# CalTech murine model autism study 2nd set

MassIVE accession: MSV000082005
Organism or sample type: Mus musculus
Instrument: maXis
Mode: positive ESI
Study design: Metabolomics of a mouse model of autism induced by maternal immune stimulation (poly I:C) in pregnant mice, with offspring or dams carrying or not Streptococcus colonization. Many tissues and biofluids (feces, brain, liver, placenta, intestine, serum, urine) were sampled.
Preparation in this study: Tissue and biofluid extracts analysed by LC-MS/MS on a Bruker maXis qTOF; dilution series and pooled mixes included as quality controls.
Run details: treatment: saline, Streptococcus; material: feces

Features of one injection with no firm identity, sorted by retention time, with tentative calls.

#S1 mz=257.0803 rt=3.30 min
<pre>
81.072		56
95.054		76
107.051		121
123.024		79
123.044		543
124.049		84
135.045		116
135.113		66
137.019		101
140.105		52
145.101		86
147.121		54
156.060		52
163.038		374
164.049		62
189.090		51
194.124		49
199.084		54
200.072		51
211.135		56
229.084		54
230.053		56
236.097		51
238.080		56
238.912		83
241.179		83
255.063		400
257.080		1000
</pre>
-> [M+H]+ of C15H12O4; a weak lead is Dihydrodaidzein, O=C1c2ccc(O)cc2OCC1c1ccc(O)cc1 or something close to it.

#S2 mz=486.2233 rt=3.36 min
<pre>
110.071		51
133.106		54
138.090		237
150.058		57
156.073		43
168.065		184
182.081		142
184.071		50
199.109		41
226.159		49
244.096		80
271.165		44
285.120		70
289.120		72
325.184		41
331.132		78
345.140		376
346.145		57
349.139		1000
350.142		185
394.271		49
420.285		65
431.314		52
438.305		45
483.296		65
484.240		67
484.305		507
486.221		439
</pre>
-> Low-mass fragments fit 168.065 C8H10NO3+, 110.071 C5H8N3+.

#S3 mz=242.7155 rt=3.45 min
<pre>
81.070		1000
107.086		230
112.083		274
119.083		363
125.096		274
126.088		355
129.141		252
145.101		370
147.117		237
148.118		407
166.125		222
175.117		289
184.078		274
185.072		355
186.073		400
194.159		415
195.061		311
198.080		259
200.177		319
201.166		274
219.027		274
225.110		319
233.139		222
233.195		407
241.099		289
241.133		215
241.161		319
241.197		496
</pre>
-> Not annotated.

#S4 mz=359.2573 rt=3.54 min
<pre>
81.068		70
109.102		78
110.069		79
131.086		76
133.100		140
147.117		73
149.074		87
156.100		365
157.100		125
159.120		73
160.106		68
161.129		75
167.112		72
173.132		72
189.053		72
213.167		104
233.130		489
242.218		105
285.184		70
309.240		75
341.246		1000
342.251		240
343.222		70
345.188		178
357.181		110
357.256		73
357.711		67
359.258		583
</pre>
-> Ion C23H35O3+, likely [M+H]+ of C23H34O3; structure open.

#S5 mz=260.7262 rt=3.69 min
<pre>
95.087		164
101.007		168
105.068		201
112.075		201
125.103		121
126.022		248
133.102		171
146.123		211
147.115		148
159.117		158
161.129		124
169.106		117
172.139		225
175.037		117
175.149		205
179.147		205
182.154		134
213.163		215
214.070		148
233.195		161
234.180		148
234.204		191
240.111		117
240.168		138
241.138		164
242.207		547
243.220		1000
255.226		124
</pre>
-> Not annotated.

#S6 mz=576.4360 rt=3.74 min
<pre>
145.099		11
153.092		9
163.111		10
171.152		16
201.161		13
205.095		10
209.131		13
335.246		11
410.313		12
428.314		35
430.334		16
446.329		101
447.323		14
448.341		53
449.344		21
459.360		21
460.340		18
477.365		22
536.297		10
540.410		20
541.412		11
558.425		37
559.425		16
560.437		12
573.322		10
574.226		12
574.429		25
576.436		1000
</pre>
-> Tentative formulas, best first: C33H58N3O5+ (61% of fragment height). Top candidate: [M+H]+ of C33H57N3O5. If C33H58N3O5+: fragment formulas: 558.425 C33H56N3O4+, 477.365 C28H49N2O4+, 460.340 C28H46NO4+, 448.341 C27H46NO4+, 447.323 C31H43O2+, 428.314 C27H42NO3+, 209.131 C16H17+, 205.095 C11H13N2O2+, 163.111 C11H15O+. Mass differences fit H2O to 558.425.

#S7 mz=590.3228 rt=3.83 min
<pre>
121.064		39 C8H9O+
149.060		62 C9H9O2+
184.074		44 C12H10NO+
206.118		571
207.122		61
220.132		93 C13H18NO2+
277.188		365 C16H25N2O2+
285.160		52
335.242		35 C17H35O6+
343.164		96 C19H23N2O4+
344.176		61 C24H24O2+•
345.178		100 C19H25N2O4+
357.095		40
424.256		347 C25H34N3O3+
425.251		118 C21H35N3O6+•
442.267		288 C25H36N3O4+
443.274		116
466.228		34
468.253		35
470.263		43 C26H36N3O5+
478.263		43
553.415		38
574.423		60
587.303		59
588.315		58
588.391		43
588.443		41
590.320		1000 C34H44N3O6+ precursor
</pre>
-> Best ion formula, uncertain: C34H44N3O6+. Estimated probability 0.57.
Candidates for C34H43N3O6 [M+H]+, with the chance of each: O=C(CCc1ccc(O)cc1)NCCCCN(CCCNC(=O)CCc1ccc(O)cc1)C(=O)CCc1ccc(O)cc1 (in silico), p=14%; not listed, p=86%

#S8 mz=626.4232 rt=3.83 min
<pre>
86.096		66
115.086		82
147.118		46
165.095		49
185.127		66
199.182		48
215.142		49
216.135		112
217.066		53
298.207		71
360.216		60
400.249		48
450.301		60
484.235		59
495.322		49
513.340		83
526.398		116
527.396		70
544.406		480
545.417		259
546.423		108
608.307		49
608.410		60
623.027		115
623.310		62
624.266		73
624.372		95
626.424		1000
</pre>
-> Mass differences fit H2O to 608.410. Low-mass fragments fit 115.086 C5H11N2O+, 86.096 C5H12N+.
